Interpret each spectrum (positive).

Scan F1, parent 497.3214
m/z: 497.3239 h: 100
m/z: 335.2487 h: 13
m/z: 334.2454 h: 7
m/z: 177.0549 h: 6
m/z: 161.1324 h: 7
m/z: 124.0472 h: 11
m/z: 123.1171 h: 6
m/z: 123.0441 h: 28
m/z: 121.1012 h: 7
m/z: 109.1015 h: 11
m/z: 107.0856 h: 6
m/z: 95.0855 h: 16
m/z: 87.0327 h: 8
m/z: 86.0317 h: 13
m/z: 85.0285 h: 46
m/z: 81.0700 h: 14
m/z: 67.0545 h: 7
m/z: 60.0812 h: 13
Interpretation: Tentative composition C29H46NaO5+. This scan alone may not settle the call. Estimated probability 0.70. Eluted at 4.6 min.
Peak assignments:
  67.0545 = C5H7+
  81.0700 = C6H9+
  85.0285 = C4H5O2+
  95.0855 = C7H11+
  107.0856 = C8H11+
  109.1015 = C8H13+
  121.1012 = C9H13+
  123.0441 = C7H7O2+
  123.1171 = C9H15+
  161.1324 = C12H17+
  177.0549 = C10H9O3+
  497.3239 = C29H46NaO5+ precursor

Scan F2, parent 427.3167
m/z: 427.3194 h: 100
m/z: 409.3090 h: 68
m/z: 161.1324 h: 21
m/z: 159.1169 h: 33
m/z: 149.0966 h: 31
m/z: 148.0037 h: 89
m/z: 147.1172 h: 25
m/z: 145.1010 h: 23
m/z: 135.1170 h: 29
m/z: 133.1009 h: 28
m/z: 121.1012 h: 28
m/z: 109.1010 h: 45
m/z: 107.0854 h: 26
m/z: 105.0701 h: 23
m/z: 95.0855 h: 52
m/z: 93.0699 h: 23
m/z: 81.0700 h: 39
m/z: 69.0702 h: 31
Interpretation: Likely formula C26H44O3 ([M+Na]+, ion C26H44NaO3+). Estimated probability 0.72. Eluted at 4.6 min.
Peak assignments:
  69.0702 = C5H9+
  81.0700 = C6H9+
  93.0699 = C7H9+
  95.0855 = C7H11+
  105.0701 = C8H9+
  107.0854 = C8H11+
  109.1010 = C8H13+
  121.1012 = C9H13+
  133.1009 = C10H13+
  135.1170 = C10H15+
  145.1010 = C11H13+
  147.1172 = C11H15+
  149.0966 = C10H13O+
  159.1169 = C12H15+
  161.1324 = C12H17+
  409.3090 = C26H42NaO2+
  427.3194 = C26H44NaO3+ precursor
Structure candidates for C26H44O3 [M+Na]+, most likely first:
  CC(CCCC(C)(C)O)C1CCC2C(=CC=C3CC(O)CC(O)C3)CCCC21C, p=31%
  CC(C)CCC(C)C1CCC2C3C(CCC12C)C1(C)CCC(O)CC1(O)C3C=O, p=5%
  none of these, p=64%

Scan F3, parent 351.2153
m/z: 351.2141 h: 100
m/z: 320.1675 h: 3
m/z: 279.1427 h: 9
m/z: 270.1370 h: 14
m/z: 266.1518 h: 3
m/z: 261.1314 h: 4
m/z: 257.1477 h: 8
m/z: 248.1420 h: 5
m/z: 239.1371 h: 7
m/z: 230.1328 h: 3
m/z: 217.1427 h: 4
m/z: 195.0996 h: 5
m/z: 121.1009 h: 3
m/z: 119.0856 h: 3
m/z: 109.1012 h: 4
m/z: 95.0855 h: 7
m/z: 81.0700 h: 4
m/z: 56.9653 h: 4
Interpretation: Small ions: 121.1009 C9H13+, 119.0856 C9H11+, 109.1012 C8H13+, 95.0855 C7H11+, 81.0700 C6H9+. No confident formula. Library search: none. Eluted at 4.5 min.

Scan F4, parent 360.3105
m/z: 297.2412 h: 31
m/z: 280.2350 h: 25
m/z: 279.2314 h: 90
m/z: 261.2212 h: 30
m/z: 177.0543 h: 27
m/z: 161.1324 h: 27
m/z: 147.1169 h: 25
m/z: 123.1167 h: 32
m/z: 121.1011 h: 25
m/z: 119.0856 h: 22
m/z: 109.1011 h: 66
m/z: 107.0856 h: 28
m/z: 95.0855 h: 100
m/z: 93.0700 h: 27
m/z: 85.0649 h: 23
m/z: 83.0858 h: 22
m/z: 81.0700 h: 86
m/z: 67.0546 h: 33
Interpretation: Likely formula C20H38O4 ([M+NH4]+, ion C20H42NO4+). Estimated probability 0.87. Eluted at 4.7 min.
Peak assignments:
  67.0546 = C5H7+
  81.0700 = C6H9+
  83.0858 = C6H11+
  85.0649 = C5H9O+
  93.0700 = C7H9+
  95.0855 = C7H11+
  107.0856 = C8H11+
  109.1011 = C8H13+
  119.0856 = C9H11+
  121.1011 = C9H13+
  123.1167 = C9H15+
  147.1169 = C11H15+
  161.1324 = C12H17+
  261.2212 = C18H29O+
  279.2314 = C18H31O2+
  297.2412 = C18H33O3+

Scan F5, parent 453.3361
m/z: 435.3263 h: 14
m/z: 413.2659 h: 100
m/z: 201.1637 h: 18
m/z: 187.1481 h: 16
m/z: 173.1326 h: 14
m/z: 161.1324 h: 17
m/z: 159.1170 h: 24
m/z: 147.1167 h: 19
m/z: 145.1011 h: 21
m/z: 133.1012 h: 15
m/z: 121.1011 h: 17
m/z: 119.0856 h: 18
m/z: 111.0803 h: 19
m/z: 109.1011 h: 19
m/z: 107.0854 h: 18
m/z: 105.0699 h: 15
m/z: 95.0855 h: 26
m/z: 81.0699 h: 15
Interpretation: Ion formula C30H45O3+; adduct and structure open. Estimated probability 1.00. Eluted at 4.5 min.
Peak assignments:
  81.0699 = C6H9+
  95.0855 = C7H11+
  105.0699 = C8H9+
  107.0854 = C8H11+
  109.1011 = C8H13+
  111.0803 = C7H11O+
  119.0856 = C9H11+
  121.1011 = C9H13+
  133.1012 = C10H13+
  145.1011 = C11H13+
  147.1167 = C11H15+
  159.1170 = C12H15+
  161.1324 = C12H17+
  173.1326 = C13H17+
  187.1481 = C14H19+
  201.1637 = C15H21+
  435.3263 = C30H43O2+

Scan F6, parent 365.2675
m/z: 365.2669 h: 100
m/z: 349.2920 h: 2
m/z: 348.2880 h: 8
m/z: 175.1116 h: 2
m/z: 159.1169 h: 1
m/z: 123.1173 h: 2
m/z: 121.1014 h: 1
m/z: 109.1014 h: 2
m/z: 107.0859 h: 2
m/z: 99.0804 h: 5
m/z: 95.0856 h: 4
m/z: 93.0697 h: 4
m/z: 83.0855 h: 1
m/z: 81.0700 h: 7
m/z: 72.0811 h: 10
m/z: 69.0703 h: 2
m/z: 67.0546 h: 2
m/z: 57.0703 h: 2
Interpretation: Small ions: 159.1169 C12H15+, 123.1173 C9H15+, 121.1014 C9H13+, 109.1014 C8H13+, 107.0859 C8H11+, 95.0856 C7H11+, 93.0697 C7H9+, 83.0855 C6H11+, 81.0700 C6H9+, 72.0811 C4H10N+, 69.0703 C5H9+, 67.0546 C5H7+, 57.0703 C4H9+. No confident formula. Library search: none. Eluted at 4.6 min.

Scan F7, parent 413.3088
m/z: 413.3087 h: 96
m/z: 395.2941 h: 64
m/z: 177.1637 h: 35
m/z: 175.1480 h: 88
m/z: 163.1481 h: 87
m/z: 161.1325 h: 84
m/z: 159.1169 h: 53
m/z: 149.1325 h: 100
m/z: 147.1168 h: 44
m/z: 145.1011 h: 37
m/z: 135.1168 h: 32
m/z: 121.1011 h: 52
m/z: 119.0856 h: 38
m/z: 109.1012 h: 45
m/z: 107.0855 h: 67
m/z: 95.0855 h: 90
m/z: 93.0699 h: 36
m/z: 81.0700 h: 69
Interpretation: Tentative composition C23H42NO5+. What was isolated is the M+1 isotope of that ion. Estimated probability 0.68. Eluted at 4.6 min.

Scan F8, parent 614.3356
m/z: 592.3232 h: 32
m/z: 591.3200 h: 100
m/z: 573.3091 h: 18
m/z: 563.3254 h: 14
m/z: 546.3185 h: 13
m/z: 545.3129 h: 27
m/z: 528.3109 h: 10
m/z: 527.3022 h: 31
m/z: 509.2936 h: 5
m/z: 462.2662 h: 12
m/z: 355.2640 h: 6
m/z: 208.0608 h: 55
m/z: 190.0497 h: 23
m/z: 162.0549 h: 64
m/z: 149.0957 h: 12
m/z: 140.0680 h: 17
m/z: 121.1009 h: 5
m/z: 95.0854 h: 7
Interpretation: Small ions: 121.1009 C9H13+, 95.0854 C7H11+. No confident formula. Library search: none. Eluted at 4.6 min.

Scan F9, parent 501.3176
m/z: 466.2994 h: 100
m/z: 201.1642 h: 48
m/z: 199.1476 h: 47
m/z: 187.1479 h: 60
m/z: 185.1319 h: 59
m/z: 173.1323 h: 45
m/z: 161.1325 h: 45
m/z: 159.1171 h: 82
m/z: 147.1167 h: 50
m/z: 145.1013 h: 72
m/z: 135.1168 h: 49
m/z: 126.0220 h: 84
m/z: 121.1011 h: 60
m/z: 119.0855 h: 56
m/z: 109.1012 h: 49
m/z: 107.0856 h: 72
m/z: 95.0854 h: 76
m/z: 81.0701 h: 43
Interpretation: Ion formula C30H45O6+; adduct and structure open. This scan alone may not settle the call. Estimated probability 0.94. Eluted at 4.6 min.
Peak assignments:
  81.0701 = C6H9+
  95.0854 = C7H11+
  107.0856 = C8H11+
  109.1012 = C8H13+
  119.0855 = C9H11+
  121.1011 = C9H13+
  135.1168 = C10H15+
  145.1013 = C11H13+
  147.1167 = C11H15+
  159.1171 = C12H15+
  161.1325 = C12H17+
  173.1323 = C13H17+
  185.1319 = C14H17+
  187.1479 = C14H19+
  199.1476 = C15H19+
  201.1642 = C15H21+

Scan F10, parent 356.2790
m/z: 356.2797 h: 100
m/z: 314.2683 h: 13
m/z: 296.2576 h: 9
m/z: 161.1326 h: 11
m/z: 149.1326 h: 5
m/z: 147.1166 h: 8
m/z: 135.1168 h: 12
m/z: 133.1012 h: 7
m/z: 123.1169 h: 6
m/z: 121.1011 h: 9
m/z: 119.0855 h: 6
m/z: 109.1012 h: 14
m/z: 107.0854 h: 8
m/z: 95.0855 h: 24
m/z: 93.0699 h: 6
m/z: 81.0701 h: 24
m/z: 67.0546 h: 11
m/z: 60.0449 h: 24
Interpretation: Likely formula C20H37NO4 ([M+H]+, ion C20H38NO4+). Estimated probability 0.76. Eluted at 4.6 min.
Peak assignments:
  60.0449 = C2H6NO+
  67.0546 = C5H7+
  81.0701 = C6H9+
  93.0699 = C7H9+
  95.0855 = C7H11+
  107.0854 = C8H11+
  109.1012 = C8H13+
  119.0855 = C9H11+
  121.1011 = C9H13+
  123.1169 = C9H15+
  133.1012 = C10H13+
  135.1168 = C10H15+
  147.1166 = C11H15+
  149.1326 = C11H17+
  161.1326 = C12H17+
  296.2576 = C18H34NO2+
  314.2683 = C18H36NO3+
  356.2797 = C20H38NO4+ precursor

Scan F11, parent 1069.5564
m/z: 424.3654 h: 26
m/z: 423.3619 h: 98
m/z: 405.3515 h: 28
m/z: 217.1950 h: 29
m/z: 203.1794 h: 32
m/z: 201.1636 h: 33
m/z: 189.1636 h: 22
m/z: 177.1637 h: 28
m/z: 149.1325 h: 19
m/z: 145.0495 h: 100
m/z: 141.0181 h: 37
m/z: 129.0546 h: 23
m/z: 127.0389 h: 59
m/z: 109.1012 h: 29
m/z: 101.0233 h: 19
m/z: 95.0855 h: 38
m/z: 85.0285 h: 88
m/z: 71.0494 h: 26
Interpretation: [M+H]+ of C54H84O21; probably Soyasaponin bg, CC1=C(O)C(=O)CC(OC2CC(C)(C)CC3C4=CCC5C6(C)CCC(OC7OC(C(=O)O)C(O)C(O)C7OC7OC(CO)C(O)C(O)C7OC7OC(C)C(O)C(O)C7O)C(C)(CO)C6CCC5(C)C4(C)CCC23C)O1 or a near isomer. Estimated probability 0.89. Eluted at 4.6 min.
Peak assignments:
  71.0494 = C4H7O+
  85.0285 = C4H5O2+
  95.0855 = C7H11+
  101.0233 = C4H5O3+
  109.1012 = C8H13+
  127.0389 = C6H7O3+
  129.0546 = C6H9O3+
  141.0181 = C6H5O4+
  145.0495 = C6H9O4+
  149.1325 = C11H17+
  177.1637 = C13H21+
  189.1636 = C14H21+
  201.1636 = C15H21+
  203.1794 = C15H23+
  217.1950 = C16H25+
  405.3515 = C30H45+
  423.3619 = C30H47O+
Structure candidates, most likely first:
  Soyasaponin bg, CC1=C(O)C(=O)CC(OC2CC(C)(C)CC3C4=CCC5C6(C)CCC(OC7OC(C(=O)O)C(O)C(O)C7OC7OC(CO)C(O)C(O)C7OC7OC(C)C(O)C(O)C7O)C(C)(CO)C6CCC5(C)C4(C)CCC23C)O1 as [M+H]+, p=21%
  Primulic acid, CC1OC(OC2C(OC3CCC4(C)C(CCC5(C)C4CC=C4C6CC(C)(C)CCC6(CO)C(O)CC45C)C3(C)C)OC(C(=O)O)C(OC3OC(COC4OC(CO)C(O)C(O)C4O)C(O)C(O)C3O)C2O)C(O)C(O)C1O as [M+H-2H2O]+, p=3%
  none of these, p=76%

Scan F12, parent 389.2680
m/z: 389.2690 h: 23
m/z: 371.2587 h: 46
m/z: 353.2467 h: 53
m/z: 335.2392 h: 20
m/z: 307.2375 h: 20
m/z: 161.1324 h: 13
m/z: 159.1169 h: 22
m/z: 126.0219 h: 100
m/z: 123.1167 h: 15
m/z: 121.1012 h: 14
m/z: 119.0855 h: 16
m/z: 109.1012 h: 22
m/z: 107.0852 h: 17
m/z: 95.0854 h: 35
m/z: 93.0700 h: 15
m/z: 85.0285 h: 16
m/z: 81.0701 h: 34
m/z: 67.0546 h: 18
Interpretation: Likely formula C24H36O4 ([M+H]+, ion C24H37O4+). Class: Steroids and steroid derivatives. Estimated probability 0.85. Eluted at 4.6 min.
Peak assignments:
  67.0546 = C5H7+
  81.0701 = C6H9+
  85.0285 = C4H5O2+
  93.0700 = C7H9+
  95.0854 = C7H11+
  107.0852 = C8H11+
  109.1012 = C8H13+
  119.0855 = C9H11+
  121.1012 = C9H13+
  123.1167 = C9H15+
  159.1169 = C12H15+
  161.1324 = C12H17+
  353.2467 = C24H33O2+
  371.2587 = C24H35O3+
  389.2690 = C24H37O4+ precursor
Structure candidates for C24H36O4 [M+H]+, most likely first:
  3,12-Diketocholanic acid, CC(CCC(=O)O)C1CCC2C3CCC4CC(=O)CCC4(C)C3CC(=O)C12C, p=16%
  3beta-Hydroxy-11-oxo-5beta-chol-8-en-24-oic Acid, CC(CCC(=O)O)C1CCC2C3=C(C(=O)CC21C)C1(C)CCC(O)CC1CC3, p=12%
  3,6-Diketocholanic acid, CC(CCC(=O)O)C1CCC2C3CC(=O)C4CC(=O)CCC4(C)C3CCC12C, p=5%
  3beta-Hydroxy-19-oxochol-5-en-24-oic Acid, CC(CCC(=O)O)C1CCC2C3CC=C4CC(O)CCC4(C=O)C3CCC12C, p=5%
  3,7-Diketocholanic acid, CC(CCC(=O)O)C1CCC2C3C(=O)CC4CC(=O)CCC4(C)C3CCC12C, p=3%
  none of these, p=59%

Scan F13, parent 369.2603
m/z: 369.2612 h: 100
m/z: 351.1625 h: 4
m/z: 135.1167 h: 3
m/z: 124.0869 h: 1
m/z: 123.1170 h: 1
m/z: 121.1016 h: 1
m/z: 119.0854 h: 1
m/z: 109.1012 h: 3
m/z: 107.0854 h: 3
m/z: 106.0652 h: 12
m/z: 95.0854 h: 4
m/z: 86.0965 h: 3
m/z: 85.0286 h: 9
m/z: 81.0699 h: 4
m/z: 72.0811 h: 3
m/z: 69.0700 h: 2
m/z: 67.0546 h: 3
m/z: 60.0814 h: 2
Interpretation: Small ions: 135.1167 C10H15+, 124.0869 C6H10N3+, 123.1170 C9H15+, 121.1016 C9H13+, 119.0854 C9H11+, 109.1012 C8H13+, 107.0854 C8H11+, 106.0652 C7H8N+, 95.0854 C7H11+, 86.0965 C5H12N+, 85.0286 C4H5O2+, 81.0699 C6H9+, 72.0811 C4H10N+, 69.0700 C5H9+, 67.0546 C5H7+, 60.0814 C3H10N+. Tentative formulas, best first: C17H33N6O3+ 0.11. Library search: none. Eluted at 4.6 min.

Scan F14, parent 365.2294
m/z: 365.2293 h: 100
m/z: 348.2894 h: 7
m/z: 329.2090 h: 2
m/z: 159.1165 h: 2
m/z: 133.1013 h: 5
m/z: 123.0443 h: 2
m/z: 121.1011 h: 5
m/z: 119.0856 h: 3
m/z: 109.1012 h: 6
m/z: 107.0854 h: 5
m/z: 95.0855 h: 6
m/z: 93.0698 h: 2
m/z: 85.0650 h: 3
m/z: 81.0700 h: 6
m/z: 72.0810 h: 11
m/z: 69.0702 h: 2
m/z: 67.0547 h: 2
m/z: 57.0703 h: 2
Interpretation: Tentative composition C19H34NaO5+. Another ion of the same compound would help confirm this. Estimated probability 0.80. Eluted at 4.6 min.
Peak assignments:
  57.0703 = C4H9+
  67.0547 = C5H7+
  69.0702 = C5H9+
  81.0700 = C6H9+
  85.0650 = C5H9O+
  93.0698 = C7H9+
  95.0855 = C7H11+
  107.0854 = C8H11+
  109.1012 = C8H13+
  119.0856 = C9H11+
  121.1011 = C9H13+
  123.0443 = C7H7O2+
  133.1013 = C10H13+
  159.1165 = C12H15+
  365.2293 = C19H34NaO5+ precursor

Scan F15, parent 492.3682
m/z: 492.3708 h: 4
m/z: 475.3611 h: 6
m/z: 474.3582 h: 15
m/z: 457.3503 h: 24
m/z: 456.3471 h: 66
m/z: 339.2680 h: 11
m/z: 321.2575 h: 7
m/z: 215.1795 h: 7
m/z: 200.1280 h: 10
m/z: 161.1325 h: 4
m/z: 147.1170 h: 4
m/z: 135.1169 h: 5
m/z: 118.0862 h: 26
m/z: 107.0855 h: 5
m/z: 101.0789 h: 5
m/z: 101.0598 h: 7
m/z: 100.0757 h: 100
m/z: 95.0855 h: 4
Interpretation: [M+H]+ of C29H49NO5; probably Val-DCA, CC(C)C(NC(=O)CCC(C)C1CCC2C3CCC4CC(O)CCC4(C)C3CC(O)C12C)C(=O)O or a near isomer. Class: Steroids and steroid derivatives. Estimated probability 0.72. Eluted at 4.6 min.
Peak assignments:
  95.0855 = C7H11+
  100.0757 = C5H10NO+
  101.0598 = C5H9O2+
  107.0855 = C8H11+
  118.0862 = C5H12NO2+
  135.1169 = C10H15+
  147.1170 = C11H15+
  161.1325 = C12H17+
  200.1280 = C10H18NO3+
  215.1795 = C16H23+
  456.3471 = C29H46NO3+
  474.3582 = C29H48NO4+
  492.3708 = C29H50NO5+ precursor

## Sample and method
Species: Mus musculus
Mass spectrometer: Q Exactive
Preparation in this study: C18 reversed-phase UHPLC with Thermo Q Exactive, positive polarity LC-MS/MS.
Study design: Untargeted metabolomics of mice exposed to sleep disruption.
Treatment: sleep disruption (group not specified)
Method: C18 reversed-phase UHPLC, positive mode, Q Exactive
Strain: C57BL/6N
Dataset: ONR MouseStudy
Accession: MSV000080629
